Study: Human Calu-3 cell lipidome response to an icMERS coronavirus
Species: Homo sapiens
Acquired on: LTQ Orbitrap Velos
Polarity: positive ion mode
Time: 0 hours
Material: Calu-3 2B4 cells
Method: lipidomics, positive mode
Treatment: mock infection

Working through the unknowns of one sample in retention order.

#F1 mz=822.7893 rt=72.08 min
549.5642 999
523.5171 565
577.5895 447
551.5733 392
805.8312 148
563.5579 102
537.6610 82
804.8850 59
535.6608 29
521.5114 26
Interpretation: Best ion formula, uncertain: C52H104NO5+. This scan alone may not settle the call.

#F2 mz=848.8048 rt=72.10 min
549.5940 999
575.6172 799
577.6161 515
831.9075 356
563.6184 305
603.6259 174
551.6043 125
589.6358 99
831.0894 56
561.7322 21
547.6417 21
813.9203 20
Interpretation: Best ion formula, uncertain: C54H106NO5+. This scan alone may not settle the call.

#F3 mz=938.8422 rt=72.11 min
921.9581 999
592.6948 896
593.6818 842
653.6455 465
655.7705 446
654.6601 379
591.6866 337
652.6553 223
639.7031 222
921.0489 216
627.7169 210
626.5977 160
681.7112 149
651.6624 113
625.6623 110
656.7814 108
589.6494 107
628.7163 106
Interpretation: Best ion formula, uncertain: C61H110NO5+. What was isolated is the M+2 isotope of that ion.

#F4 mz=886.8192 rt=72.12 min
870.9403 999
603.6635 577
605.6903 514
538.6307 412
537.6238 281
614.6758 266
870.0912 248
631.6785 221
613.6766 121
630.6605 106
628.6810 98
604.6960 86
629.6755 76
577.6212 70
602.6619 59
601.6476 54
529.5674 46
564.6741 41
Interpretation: Fragment formulas: 631.6785 C44H87O+, 602.6619 C42H84N+. Best ion formula, uncertain: C57H108NO5+.

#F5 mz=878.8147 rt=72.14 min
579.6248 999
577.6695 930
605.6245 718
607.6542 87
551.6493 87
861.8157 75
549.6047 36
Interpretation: Best ion formula, uncertain: C55H108NO6+.

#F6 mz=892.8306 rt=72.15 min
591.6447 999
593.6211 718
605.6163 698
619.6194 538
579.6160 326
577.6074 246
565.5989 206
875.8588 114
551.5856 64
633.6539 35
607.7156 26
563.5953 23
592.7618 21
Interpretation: Fragments: 593.6211 C40H81O2+, 591.6447 C41H83O+. Best ion formula, uncertain: C56H110NO6+.

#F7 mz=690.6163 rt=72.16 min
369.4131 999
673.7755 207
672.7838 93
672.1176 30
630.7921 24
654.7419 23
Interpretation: Best ion formula, uncertain: C47H80NO2+. This scan alone may not settle the call. Much of the strong signal is not assigned to this ion.

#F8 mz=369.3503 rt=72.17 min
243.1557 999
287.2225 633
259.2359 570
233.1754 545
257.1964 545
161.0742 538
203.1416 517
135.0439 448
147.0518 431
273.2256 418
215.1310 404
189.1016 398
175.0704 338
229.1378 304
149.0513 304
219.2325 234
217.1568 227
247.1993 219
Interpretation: The ion is C27H45+. This scan alone may not settle the call. Much of the strong signal is not assigned to this ion.

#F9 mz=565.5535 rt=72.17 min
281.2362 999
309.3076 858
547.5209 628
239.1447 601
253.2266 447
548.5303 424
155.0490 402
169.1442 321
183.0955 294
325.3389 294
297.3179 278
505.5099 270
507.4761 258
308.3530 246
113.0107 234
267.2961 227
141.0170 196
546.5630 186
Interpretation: Neutral losses: NH3 to 548.5303. Small ions: 169.1442 C8H17N4+. No confident formula. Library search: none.

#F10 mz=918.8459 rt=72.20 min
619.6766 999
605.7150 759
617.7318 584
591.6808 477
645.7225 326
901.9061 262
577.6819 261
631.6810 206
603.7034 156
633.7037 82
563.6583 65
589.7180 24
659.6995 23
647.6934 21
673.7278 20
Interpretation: Best ion formula, uncertain: C58H112NO6+.

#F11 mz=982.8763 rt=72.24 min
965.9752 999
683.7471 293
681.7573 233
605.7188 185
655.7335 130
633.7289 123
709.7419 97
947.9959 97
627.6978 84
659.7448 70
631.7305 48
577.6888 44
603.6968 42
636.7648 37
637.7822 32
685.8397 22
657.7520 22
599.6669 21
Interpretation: Main product ions: 683.7471 C49H95+, 633.7289 C45H93+. Best ion formula, uncertain: C63H116NO6+. Much of the strong signal is not assigned to this ion.

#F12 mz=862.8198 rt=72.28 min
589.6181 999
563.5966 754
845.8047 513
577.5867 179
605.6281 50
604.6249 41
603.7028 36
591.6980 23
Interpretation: Best ion formula, uncertain: C55H108NO5+. This scan alone may not settle the call.

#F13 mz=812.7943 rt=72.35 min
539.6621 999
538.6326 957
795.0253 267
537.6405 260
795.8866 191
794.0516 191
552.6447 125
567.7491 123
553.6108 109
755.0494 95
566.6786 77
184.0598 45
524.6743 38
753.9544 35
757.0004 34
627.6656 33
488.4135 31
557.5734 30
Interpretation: Best ion formula, uncertain: C51H104NO5+. What was isolated is the M+2 isotope of that ion.

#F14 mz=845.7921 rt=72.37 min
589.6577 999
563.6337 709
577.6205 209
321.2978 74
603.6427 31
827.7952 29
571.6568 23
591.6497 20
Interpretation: Best ion formula, uncertain: C55H105O5+. This scan alone may not settle the call. Much of the strong signal is not assigned to this ion.

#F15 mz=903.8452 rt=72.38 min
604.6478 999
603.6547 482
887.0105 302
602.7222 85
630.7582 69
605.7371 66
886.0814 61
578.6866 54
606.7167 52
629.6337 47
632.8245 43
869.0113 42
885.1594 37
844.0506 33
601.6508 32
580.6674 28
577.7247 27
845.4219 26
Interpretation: Best ion formula, uncertain: C57H111N2O5+. Another ion of the same compound would help confirm this.

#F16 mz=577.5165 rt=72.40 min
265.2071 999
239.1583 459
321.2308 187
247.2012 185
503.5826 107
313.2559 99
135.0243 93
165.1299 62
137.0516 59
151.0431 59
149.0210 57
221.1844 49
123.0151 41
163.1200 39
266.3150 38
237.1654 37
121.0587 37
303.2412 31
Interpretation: The ion is C37H69O4+. This scan alone may not settle the call. Much of the strong signal is not assigned to this ion.

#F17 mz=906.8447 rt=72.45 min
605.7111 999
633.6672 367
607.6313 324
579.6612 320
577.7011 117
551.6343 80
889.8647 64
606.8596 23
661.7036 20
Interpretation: Best ion formula, uncertain: C57H112NO6+. This scan alone may not settle the call.

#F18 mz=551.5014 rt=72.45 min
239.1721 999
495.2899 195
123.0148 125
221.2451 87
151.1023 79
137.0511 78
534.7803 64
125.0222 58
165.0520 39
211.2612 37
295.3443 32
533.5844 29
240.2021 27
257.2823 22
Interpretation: The ion is C35H67O4+. This scan alone may not settle the call. Much of the strong signal is not assigned to this ion.

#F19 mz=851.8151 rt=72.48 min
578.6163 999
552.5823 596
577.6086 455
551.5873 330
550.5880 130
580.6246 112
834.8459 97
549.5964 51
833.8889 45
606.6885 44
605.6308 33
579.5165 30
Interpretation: Best ion formula, uncertain: C53H107N2O5+. Another ion of the same compound would help confirm this.

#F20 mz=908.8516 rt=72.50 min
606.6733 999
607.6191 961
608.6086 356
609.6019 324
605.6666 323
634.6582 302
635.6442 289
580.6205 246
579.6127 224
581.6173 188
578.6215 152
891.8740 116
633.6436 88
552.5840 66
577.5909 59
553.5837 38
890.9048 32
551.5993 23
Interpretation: Best ion formula, uncertain: C57H112NO6+. What was isolated is the M+2 isotope of that ion.

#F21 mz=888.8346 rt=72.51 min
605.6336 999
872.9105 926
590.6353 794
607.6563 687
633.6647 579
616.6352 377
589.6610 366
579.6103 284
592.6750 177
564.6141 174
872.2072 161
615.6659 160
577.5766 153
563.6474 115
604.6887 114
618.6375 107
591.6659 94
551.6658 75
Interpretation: Best ion formula, uncertain: C57H110NO5+. This scan alone may not settle the call.

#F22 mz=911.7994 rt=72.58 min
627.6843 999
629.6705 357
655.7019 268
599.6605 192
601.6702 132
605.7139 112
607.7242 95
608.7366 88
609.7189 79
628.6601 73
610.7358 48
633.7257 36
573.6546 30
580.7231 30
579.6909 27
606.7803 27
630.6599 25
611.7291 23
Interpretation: The ion is C57H108NaO6+. This scan alone may not settle the call.

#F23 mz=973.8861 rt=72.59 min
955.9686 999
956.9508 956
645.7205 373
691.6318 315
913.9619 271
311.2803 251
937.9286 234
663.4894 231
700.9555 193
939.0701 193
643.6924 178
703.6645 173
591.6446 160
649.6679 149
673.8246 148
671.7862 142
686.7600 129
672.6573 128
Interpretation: Best ion formula, uncertain: C61H117N2O6+. Another ion of the same compound would help confirm this.

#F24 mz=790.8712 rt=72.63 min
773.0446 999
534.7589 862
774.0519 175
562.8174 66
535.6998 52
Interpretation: Best ion formula, uncertain: C54H112NO+. This scan alone may not settle the call.

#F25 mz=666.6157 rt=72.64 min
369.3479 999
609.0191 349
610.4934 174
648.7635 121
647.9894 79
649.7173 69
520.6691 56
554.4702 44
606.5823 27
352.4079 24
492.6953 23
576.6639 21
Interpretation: Best ion formula, uncertain: C45H80NO2+.
